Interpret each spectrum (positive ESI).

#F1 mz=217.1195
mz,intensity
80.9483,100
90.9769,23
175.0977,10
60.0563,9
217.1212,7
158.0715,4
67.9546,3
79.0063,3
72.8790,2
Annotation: Tentative composition C10H13N6+. The call may need more than this one scan. Some main peaks are unassigned, so the spectrum may be mixed. Eluted at 7.1 min.

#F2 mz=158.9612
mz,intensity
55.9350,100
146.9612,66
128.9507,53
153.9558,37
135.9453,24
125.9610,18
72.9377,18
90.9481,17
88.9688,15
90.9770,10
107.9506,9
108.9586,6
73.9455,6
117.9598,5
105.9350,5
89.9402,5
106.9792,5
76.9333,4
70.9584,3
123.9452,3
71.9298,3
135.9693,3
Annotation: Likely inorganic or metal-containing ion. (p = 0.80). Eluted at 8.2 min.

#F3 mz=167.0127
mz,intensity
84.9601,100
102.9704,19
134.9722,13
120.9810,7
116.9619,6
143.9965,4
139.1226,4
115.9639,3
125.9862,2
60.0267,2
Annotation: Likely inorganic or metal-containing ion. (p = 0.80). Eluted at 8.2 min.

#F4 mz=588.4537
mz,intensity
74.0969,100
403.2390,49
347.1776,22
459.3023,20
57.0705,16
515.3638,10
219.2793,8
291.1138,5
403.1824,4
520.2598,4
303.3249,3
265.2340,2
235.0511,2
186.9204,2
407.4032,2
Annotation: Fragments with one fitting formula: 74.0969 C4H12N+. Formula candidates: C36H63NO3P+ (score 0.16, explains 61%). Eluted at 6.7 min.

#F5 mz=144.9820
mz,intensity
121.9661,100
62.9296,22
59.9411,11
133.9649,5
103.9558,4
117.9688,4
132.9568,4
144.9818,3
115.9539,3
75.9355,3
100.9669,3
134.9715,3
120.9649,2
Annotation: Likely inorganic or metal-containing ion. (p = 0.80). Eluted at 8.2 min.

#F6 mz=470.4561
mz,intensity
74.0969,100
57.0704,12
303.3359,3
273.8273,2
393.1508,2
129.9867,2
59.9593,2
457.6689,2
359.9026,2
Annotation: Tentative composition C29H60NO3+. (p = 0.81). Eluted at 6.5 min.
Assigned peaks: 57.0704 C4H9+; 74.0969 C4H12N+

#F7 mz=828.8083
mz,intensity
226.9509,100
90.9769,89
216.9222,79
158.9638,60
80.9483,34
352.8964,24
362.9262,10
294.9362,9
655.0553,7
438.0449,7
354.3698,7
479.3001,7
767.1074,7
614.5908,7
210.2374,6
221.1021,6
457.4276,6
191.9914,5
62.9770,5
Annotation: Probably not a sample metabolite as such: salt cluster ion, C11H11O22ClNa13+. (p = 0.81). Eluted at 8.0 min.

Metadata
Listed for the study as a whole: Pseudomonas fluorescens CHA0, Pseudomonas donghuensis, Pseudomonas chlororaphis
Mass spectrometer: Q Exactive HF
Preparation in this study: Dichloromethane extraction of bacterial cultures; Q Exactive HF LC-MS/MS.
Study design: Three plant-growth-promoting Pseudomonas strains and their Tn5 mutants were extracted with dichloromethane and profiled by LC-MS/MS. The design compares mutants with wild types to identify metabolites controlled by the GacS/GacA two-component system.
This injection: extract: dichloromethane
Study: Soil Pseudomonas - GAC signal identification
Keywords: pseudomonas, two component system, biocontrol, antifungal
Accession: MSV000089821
